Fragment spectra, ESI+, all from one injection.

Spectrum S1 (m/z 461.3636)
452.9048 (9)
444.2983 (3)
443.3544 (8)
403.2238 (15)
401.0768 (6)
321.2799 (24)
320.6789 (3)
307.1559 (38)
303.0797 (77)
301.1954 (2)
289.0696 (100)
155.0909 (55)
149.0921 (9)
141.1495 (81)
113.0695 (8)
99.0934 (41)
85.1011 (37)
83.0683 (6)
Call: Best ion formula, uncertain: C29H49O4+. Another ion of the same compound would help confirm this. Much of the strong signal is not assigned to this ion. RT 31.4 min.

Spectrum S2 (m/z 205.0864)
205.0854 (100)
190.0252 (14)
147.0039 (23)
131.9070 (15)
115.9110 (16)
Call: Best ion formula, uncertain: C12H13O3+. RT 31.5 min.

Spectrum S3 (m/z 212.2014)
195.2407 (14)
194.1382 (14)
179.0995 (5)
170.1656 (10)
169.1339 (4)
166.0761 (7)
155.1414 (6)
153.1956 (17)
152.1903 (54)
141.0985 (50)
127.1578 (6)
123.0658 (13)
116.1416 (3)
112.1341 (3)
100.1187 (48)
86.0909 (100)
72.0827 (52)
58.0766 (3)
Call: Best ion formula, uncertain: C13H26NO+. Much of the strong signal is not assigned to this ion. RT 31.6 min.

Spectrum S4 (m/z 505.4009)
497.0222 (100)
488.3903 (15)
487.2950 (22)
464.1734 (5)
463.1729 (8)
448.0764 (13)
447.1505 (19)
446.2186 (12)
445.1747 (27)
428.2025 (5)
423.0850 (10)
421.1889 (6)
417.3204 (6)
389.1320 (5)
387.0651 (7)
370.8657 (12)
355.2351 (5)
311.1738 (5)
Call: Best ion formula, uncertain: C30H53N2O4+. This scan alone may not settle the call. Much of the strong signal is not assigned to this ion. RT 31.6 min.

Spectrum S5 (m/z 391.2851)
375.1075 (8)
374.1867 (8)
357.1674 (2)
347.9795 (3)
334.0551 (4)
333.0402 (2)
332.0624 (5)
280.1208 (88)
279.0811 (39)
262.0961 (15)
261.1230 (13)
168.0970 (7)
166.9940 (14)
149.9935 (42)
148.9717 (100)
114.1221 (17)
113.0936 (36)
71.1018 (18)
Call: Best ion formula, uncertain: C24H39O4+. Much of the strong signal is not assigned to this ion. RT 31.7 min.

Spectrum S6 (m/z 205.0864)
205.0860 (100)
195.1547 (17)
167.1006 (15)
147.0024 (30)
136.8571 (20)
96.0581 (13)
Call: Best ion formula, uncertain: C12H13O3+. RT 31.7 min.

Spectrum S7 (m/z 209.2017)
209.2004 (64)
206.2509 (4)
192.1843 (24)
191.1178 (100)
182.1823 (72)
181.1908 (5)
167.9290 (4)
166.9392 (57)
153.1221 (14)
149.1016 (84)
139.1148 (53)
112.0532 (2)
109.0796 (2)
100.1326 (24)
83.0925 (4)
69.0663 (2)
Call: Best ion formula, uncertain: C13H25N2+. This scan alone may not settle the call. Much of the strong signal is not assigned to this ion. RT 31.7 min.

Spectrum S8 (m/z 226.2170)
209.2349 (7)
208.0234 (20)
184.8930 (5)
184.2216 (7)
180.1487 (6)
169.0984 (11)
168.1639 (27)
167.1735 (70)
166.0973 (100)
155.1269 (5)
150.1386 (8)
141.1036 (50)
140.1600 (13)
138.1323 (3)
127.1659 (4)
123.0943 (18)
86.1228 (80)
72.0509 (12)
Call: Best ion formula, uncertain: C14H28NO+. This scan alone may not settle the call. Much of the strong signal is not assigned to this ion. RT 31.7 min.

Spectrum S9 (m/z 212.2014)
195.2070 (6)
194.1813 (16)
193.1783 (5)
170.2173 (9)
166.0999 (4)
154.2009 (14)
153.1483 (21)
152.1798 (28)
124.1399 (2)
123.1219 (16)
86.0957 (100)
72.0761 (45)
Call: Best ion formula, uncertain: C13H26NO+. RT 31.8 min.

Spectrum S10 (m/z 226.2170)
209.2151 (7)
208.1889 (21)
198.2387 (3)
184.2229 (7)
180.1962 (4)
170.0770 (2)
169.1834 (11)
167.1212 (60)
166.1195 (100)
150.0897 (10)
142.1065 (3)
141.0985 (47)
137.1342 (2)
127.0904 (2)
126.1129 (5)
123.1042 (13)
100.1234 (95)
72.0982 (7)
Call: Best ion formula, uncertain: C14H28NO+. This scan alone may not settle the call. RT 31.9 min.

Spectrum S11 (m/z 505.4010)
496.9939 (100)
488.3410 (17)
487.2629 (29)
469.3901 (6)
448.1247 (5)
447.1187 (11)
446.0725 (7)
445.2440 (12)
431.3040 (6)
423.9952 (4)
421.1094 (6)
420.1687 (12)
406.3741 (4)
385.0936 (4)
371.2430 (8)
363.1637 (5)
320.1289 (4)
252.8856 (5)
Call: Best ion formula, uncertain: C30H53N2O4+. This scan alone may not settle the call. Much of the strong signal is not assigned to this ion. RT 32.0 min.

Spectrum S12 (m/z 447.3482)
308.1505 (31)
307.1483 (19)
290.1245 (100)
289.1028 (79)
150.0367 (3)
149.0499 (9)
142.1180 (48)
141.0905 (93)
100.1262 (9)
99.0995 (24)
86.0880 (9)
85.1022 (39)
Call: Best ion formula, uncertain: C28H47O4+. This scan alone may not settle the call. Much of the strong signal is not assigned to this ion. RT 32.1 min.

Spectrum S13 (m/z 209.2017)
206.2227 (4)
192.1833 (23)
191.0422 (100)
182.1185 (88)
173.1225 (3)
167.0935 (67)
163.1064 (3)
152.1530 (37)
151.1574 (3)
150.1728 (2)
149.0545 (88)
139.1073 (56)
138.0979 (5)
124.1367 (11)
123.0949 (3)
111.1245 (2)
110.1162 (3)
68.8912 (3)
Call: Best ion formula, uncertain: C13H25N2+. This scan alone may not settle the call. Much of the strong signal is not assigned to this ion. RT 32.1 min.

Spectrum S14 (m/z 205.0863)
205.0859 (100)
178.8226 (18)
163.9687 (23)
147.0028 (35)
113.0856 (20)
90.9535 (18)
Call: Best ion formula, uncertain: C12H13O3+. RT 32.1 min.

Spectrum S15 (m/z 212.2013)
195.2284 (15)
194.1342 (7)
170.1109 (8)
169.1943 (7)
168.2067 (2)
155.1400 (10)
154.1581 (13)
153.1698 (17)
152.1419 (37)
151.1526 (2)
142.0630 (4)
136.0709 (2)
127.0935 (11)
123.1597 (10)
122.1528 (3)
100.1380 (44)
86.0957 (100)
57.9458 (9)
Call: C13H26NO+; most likely C13H25NO as [M+H]+. No structure assigned. RT 32.1 min.

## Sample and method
Organism or sample type: Homo sapiens
Acquired on: LTQ Velos ETD
Study design: Cerebrospinal fluid from patients with undiagnosed diseases, their relatives and a reference population of people with no known metabolic disease was analysed by lipidomics and metabolomics. Each patient is compared against the reference population to find outlying metabolites and lipids.
Material: cerebrospinal fluid
Method: LC-MS/MS lipidomics, positive mode
Clinical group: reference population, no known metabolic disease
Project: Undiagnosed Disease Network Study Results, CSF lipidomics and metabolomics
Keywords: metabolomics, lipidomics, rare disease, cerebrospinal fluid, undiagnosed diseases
